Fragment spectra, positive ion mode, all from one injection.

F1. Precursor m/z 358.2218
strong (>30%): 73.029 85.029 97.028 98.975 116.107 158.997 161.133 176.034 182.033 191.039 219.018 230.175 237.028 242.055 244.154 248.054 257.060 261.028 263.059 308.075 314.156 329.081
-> Composition C18H32NO6+; not identified further. This scan alone may not settle the call. Elutes at 8.6 min.

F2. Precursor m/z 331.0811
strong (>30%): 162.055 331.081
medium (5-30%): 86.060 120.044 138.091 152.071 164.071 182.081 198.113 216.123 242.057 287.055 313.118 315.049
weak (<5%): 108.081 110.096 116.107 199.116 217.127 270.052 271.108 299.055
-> Composition C17H15O7+; not identified further. This scan alone may not settle the call. Much of the strong signal is not assigned to this ion. Elutes at 8.4 min.

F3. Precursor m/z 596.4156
strong (>30%): 303.049 578.406 [C33H56NO7+ loss of H2O]
medium (5-30%): 70.066 [C4H8N+] 85.029 [C4H5O2+] 97.029 [C5H5O2+] 147.117 [C11H15+] 159.117 [C12H15+] 161.133 [C12H17+] 255.211 [C19H27+] 560.395 [C33H54NO6+ loss of 2 H2O]
weak (<5%): 81.070 91.039 [C3H7O3+] 105.070 [C8H9+] 107.086 114.091 119.086 124.112 126.128 [C8H16N+] 133.101 145.101 [C11H13+] 173.133 596.408
-> Likely formula C33H57NO8 ([M+H]+, ion C33H58NO8+). Elutes at 8.4 min.
Structure candidates for C33H57NO8 [M+H]+, most likely first: Jurubin, CC(CCC1(O)OC2CC3C4CCC5CC(N)CCC5(C)C4CCC3(C)C2C1C)COC1OC(CO)C(O)C(O)C1O (0.14) | CC1CCC2(NC1)OC1CC3C4CCC5CC(OC(O)C(O)C(O)C(O)C(O)CO)CCC5(C)C4CCC3(C)C1C2C (in silico) (0.09) | something else (0.77)

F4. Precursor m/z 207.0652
strong (>30%): 91.054 [C7H7+] 95.086 119.049 [C8H7O+ loss of C3H4O3] 119.086 [C9H11+ loss of C2O4] 123.080 [C8H11O+ loss of C3O3] 147.044 [C9H7O2+ loss of C2H4O2] 149.096 175.039 [C10H7O3+ loss of CH4O] 189.127
medium (5-30%): 85.028 [C4H5O2+] 93.070 [C7H9+] 105.070 [C8H9+] 107.086 [C8H11+ loss of C3O4] 121.101 123.117 147.081 147.117 161.133 165.127 171.117 192.042 [C10H8O4+•] 207.065 [C11H11O4+ precursor]
-> Composition C11H11O4+; not identified further. Elutes at 8.3 min.

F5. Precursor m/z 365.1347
strong (>30%): 245.092 [C13H13N2O3+] 263.102 [C13H15N2O4+] 305.113 [C15H17N2O5+ loss of C2H4O2] 323.124 [C15H19N2O6+ loss of C2H2O] 365.135 [C17H21N2O7+ precursor]
medium (5-30%): 166.050 [C8H8NO3+] 176.071 [C10H10NO2+] 203.082 [C11H11N2O2+] 217.098 227.082 [C13H11N2O2+] 241.097 [C14H13N2O2+] 259.107 [C14H15N2O3+] 273.087 [C14H13N2O4+ loss of C3H8O3] 287.102 [C15H15N2O4+ loss of C2H6O3] 291.097 [C14H15N2O5+ loss of C3H6O2] 333.108 [C16H17N2O6+ loss of CH4O]
weak (<5%): 213.102 235.108 [C12H15N2O3+] 242.082 [C14H12NO3+] 247.108 [C13H15N2O3+] 269.092 [C15H13N2O3+ loss of C2H8O4] 315.097 [C16H15N2O5+ loss of CH6O2]
-> Likely formula C17H20N2O7 ([M+H]+, ion C17H21N2O7+). Elutes at 8.7 min.

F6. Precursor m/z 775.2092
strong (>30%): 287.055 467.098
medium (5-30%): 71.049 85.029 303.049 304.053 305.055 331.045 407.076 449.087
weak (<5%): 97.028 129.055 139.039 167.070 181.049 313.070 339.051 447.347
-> Small ions: 85.029 C4H5O2+, 71.049 C4H7O+. No formula scored well. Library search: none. Elutes at 8.4 min.

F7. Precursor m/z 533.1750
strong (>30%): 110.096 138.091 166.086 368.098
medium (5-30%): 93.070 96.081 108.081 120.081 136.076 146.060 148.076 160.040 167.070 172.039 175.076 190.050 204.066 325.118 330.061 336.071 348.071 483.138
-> Small ions: 138.091 C8H12NO+, 136.076 C8H10NO+, 120.081 C8H10N+, 110.096 C7H12N+, 108.081 C7H10N+, 96.081 C6H10N+, 93.070 C7H9+. No formula scored well. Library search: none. Elutes at 8.8 min.

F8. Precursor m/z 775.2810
strong (>30%): 167.070 [C9H11O3+] 181.050 [C9H9O4+]
medium (5-30%): 85.028 [C4H5O2+] 117.070 [C9H9+] 137.060 [C8H9O2+] 145.065 [C10H9O+] 147.044 [C9H7O2+] 173.060 [C11H9O2+] 205.086 [C12H13O3+] 233.081 [C13H13O4+] 235.097 [C13H15O4+] 357.134 [C20H21O6+] 385.128 [C21H21O7+] 387.144 [C21H23O7+] 403.140 [C21H23O8+] 417.155 [C22H25O8+] 775.282 [C38H47O17+ precursor]
weak (<5%): 119.049 [C8H7O+] 131.049 [C9H7O+] 171.065 [C8H11O4+] 203.071 415.140
-> Likely formula C38H46O17 ([M+H]+, ion C38H47O17+). Class: Lignan glycosides. Elutes at 8.8 min.

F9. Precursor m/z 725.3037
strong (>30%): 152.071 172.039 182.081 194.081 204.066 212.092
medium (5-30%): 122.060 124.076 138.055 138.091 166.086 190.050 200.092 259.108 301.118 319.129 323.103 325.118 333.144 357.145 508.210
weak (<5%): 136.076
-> Small ions: 152.071 C8H10NO2+, 138.091 C8H12NO+, 138.055 C7H8NO2+, 124.076 C7H10NO+, 122.060 C7H8NO+. No formula scored well. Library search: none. Elutes at 8.8 min.

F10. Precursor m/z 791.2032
strong (>30%): 303.049 [C15H11O7+] 483.092 [C24H19O11+]
medium (5-30%): 71.049 [C4H7O+] 85.029 [C4H5O2+] 139.039 [C7H7O3+] 355.045 [C18H11O8+] 423.071 [C22H15O9+] 465.082 [C24H17O10+]
weak (<5%): 111.044 [C6H7O2+] 129.055 [C6H9O3+] 137.023 181.050 329.029 329.066 347.040
-> Likely formula C36H38O20 ([M+H]+, ion C36H39O20+). Elutes at 8.3 min.

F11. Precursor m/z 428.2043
strong (>30%): 104.107 [C5H14NO+] 184.073 [C5H15NO4P+]
medium (5-30%): 86.097 [C5H12N+] 125.000 [C2H6O4P+] 410.194 [C17H33NO8P+ loss of H2O] 428.204 [C17H35NO9P+ precursor]
weak (<5%): 97.101 110.071 125.096 238.083
-> Probably LPC 9:1;O2, C17H34NO9P, as [M+H]+. Elutes at 8.3 min.

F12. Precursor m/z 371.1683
strong (>30%): 371.168 [C16H28NaO8+ precursor]
medium (5-30%): 85.029 [C4H5O2+] 107.086 [C8H11+] 121.101 [C9H13+] 149.133 [C11H17+] 151.112 [C10H15O+] 165.128 [C11H17O+] 191.143 [C13H19O+] 209.154 [C13H21O2+]
weak (<5%): 81.070 [C6H9+] 83.049 [C5H7O+] 95.086 [C7H11+] 109.065 [C7H9O+] 109.101 [C8H13+] 125.096 [C8H13O+] 133.101 [C10H13+] 135.081 [C9H11O+] 137.096 [C9H13O+] 147.117 [C11H15+] 149.096 [C10H13O+] 163.148 [C12H19+] 173.133 [C13H17+]
-> Tentative composition C16H28NaO8+. This ion alone may not settle the call. Elutes at 8.4 min.

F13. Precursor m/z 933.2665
strong (>30%): 207.065 [C11H11O4+] 287.055 [C15H11O6+] 317.066 [C16H13O7+]
medium (5-30%): 97.028 [C5H5O2+] 119.049 [C8H7O+] 147.044 [C9H7O2+] 167.034 [C8H7O4+] 175.039 [C10H7O3+] 302.042
weak (<5%): 85.029 149.024 275.092 [C15H15O5+] 321.096 [C16H17O7+] 479.118
-> [M]+ of C43H49O23; a weak lead is Petunidin-3-coumaroyl rutinoside-5-glucoside, COc1cc(-c2[o+]c3cc(O)cc(OC4OC(CO)C(O)C(O)C4O)c3cc2OC2OC(COC3OC(C)C(OC(=O)C=Cc4ccc(O)cc4)C(O)C3O)C(O)C(O)C2O)cc(O)c1O or something close to it. Elutes at 8.8 min.

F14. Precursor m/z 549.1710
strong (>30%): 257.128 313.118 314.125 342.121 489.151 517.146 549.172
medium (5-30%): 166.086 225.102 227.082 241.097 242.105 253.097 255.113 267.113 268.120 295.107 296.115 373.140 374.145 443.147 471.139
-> Mass differences fit CH4O to 517.146, C2H4O2 to 489.151, C6H8O6 to 373.140. Candidate ion formulas, none certain: C25H29N2O12+ (score 0.58, explains 96%). Under C25H29N2O12+: fragment formulas: 517.146 C24H25N2O11+, 489.151 C23H25N2O10+, 471.139 C23H23N2O9+, 374.145 C16H24NO9+, 373.140 C19H21N2O6+, 313.118 C17H17N2O4+, 295.107 C17H15N2O3+, 267.113 C16H15N2O2+, 257.128 C15H17N2O2+, 255.113 C15H15N2O2+, 253.097 C15H13N2O2+, 241.097 C14H13N2O2+, 227.082 C13H11N2O2+, 225.102 C14H13N2O+, 166.086 C9H12NO2+. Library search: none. Elutes at 8.7 min.

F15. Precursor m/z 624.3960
strong (>30%): 140.107 [C8H14NO+] 408.311 426.322 [C24H44NO5+]
medium (5-30%): 79.054 [C6H7+] 81.070 [C6H9+] 93.070 [C7H9+] 94.065 [C6H8N+] 95.086 [C7H11+] 97.065 [C6H9O+] 105.070 [C8H9+] 109.101 [C8H13+] 110.096 [C7H12N+] 111.081 [C7H11O+] 122.097 [C8H12N+] 123.081 [C8H11O+] 128.107 [C7H14NO+] 141.091 [C8H13O2+] 158.118 [C8H16NO2+] 317.066 390.301 444.333 [C24H46NO6+]
weak (<5%): 286.237 [C16H32NO3+]
-> Tentative composition C30H58NO12+. Elutes at 8.8 min.

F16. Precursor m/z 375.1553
strong (>30%): 148.039 [C8H6NO2+] 166.050 [C8H8NO3+] 204.066 [C11H10NO3+] 301.118 [C16H17N2O4+ loss of C3H6O2]
medium (5-30%): 108.081 [C7H10N+] 110.097 [C7H12N+] 138.091 [C8H12NO+] 163.039 [C9H7O3+] 166.086 [C9H12NO2+] 172.039 [C10H6NO2+] 190.050 [C10H8NO3+] 255.113 [C15H15N2O2+] 273.123 [C15H17N2O3+] 283.107 [C16H15N2O3+ loss of C3H8O3] 319.129 [C16H19N2O5+ loss of C3H4O] 343.129 [C18H19N2O5+ loss of CH4O]
weak (<5%): 96.081 120.045 [C7H6NO+] 120.081 122.060 136.076 162.055 [C9H8NO2+]
-> Likely formula C19H22N2O6 ([M+H]+, ion C19H23N2O6+). Elutes at 8.8 min.

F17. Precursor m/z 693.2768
strong (>30%): 259.108 [C14H15N2O3+] 301.118 [C16H17N2O4+] 313.118 [C17H17N2O4+] 319.129 [C16H19N2O5+] 373.140 [C19H21N2O6+]
medium (5-30%): 138.091 [C8H12NO+] 166.086 [C9H12NO2+] 172.039 [C10H6NO2+] 204.066 [C11H10NO3+] 255.113 [C15H15N2O2+] 267.113 [C16H15N2O2+] 273.123 [C15H17N2O3+] 285.123 [C16H17N2O3+] 295.107 [C17H15N2O3+] 325.117 [C18H17N2O4+] 337.140 [C16H21N2O6+] 339.097 [C18H15N2O5+] 341.113 [C18H17N2O5+] 359.124 [C18H19N2O6+] 371.125 [C19H19N2O6+] 536.203 [C28H30N3O8+] 661.252 [C34H37N4O10+ loss of CH4O]
-> Likely formula C35H40N4O11 ([M+H]+, ion C35H41N4O11+). Elutes at 8.7 min.

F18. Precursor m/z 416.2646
strong (>30%): 133.101 [C10H13+] 137.096 [C9H13O+] 161.133 [C12H17+] 191.143 [C13H19O+] 255.211 [C19H27+] 273.221 [C19H29O+] 398.344
medium (5-30%): 70.065 [C4H8N+] 81.070 [C6H9+] 105.070 [C8H9+] 107.086 [C8H11+] 109.101 [C8H13+] 121.101 [C9H13+] 126.128 [C8H16N+] 145.101 [C11H13+] 147.117 [C11H15+] 149.133 [C11H17+] 151.112 [C10H15O+] 159.117 [C12H15+] 167.070 [C9H11O3+] 173.133 [C13H17+] 209.154 [C13H21O2+]
-> Tentative composition C21H38NO7+. This ion alone may not settle the call. Elutes at 8.8 min.

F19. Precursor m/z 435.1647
strong (>30%): 233.081 [C13H13O4+]
medium (5-30%): 167.070 [C9H11O3+] 172.052 181.050 [C9H9O4+] 200.047 218.058 [C12H10O4+•] 263.092 [C14H15O5+] 289.060 417.155 [C22H25O8+ loss of H2O]
weak (<5%): 71.049 85.028 107.049 [C7H7O+] 145.065 161.060 189.054 221.081 255.211 287.055 288.059 367.119
-> [M+H]+ of C22H26O9; a weak lead is Ciwujiatone, COc1cc(C(=O)C2COC(c3cc(OC)c(O)c(OC)c3)C2CO)cc(OC)c1O or something close to it. Elutes at 8.7 min.
Structure candidates for C22H26O9 [M+H]+, most likely first: Ciwujiatone, COc1cc(C(=O)C2COC(c3cc(OC)c(O)c(OC)c3)C2CO)cc(OC)c1O (0.41) | something else (0.59)

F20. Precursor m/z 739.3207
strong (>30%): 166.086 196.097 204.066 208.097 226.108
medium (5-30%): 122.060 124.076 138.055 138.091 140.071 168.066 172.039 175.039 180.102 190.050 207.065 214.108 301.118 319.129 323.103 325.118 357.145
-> Small ions: 168.066 C8H10NO3+, 140.071 C7H10NO2+, 138.091 C8H12NO+, 138.055 C7H8NO2+, 124.076 C7H10NO+, 122.060 C7H8NO+. No formula scored well. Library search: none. Elutes at 8.8 min.

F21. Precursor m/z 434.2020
strong (>30%): 73.029 [C3H5O2+] 85.029 [C4H5O2+] 97.028 [C5H5O2+] 115.039 [C5H7O3+] 127.039 [C6H7O3+] 133.050 [C5H9O4+] 145.050 [C6H9O4+] 209.154 [C13H21O2+] 416.352
medium (5-30%): 105.070 [C8H9+] 109.028 [C6H5O2+] 149.096 [C10H13O+] 161.133 [C12H17+] 163.060 [C6H11O5+] 173.132 [C13H17+] 191.143 [C13H19O+] 201.091 [C13H13O2+] 241.071 [C11H13O6+] 255.211 259.081 [C11H15O7+] 303.049 398.342
-> Likely formula C19H28O10 ([M+NH4]+, ion C19H32NO10+). Class: Organooxygen compounds. Elutes at 8.4 min.
Structure candidates for C19H28O10 [M+NH4]+, most likely first: Phenylethyl primeveroside, OC1COC(OCC2OC(OCCc3ccccc3)C(O)C(O)C2O)C(O)C1O (0.14) | something else (0.86)

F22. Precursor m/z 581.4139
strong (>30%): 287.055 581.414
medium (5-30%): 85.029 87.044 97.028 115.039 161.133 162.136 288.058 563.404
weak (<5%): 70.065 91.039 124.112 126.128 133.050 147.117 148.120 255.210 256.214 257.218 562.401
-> Small ions: 161.133 C12H17+, 115.039 C5H7O3+, 97.028 C5H5O2+, 87.044 C4H7O2+, 85.029 C4H5O2+. No formula scored well. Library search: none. Elutes at 8.6 min.

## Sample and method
Sample origin: Solanum lycopersicum
Mass spectrometer: Q Exactive
This injection: method: Scherzo column, positive ESI, Q Exactive; material: Seedling; extract: methanol-water (1:1); time: 3 days post planting
Study: Tomato Endophyte Positive Mode
Keywords: Tomato, Endophyte
MassIVE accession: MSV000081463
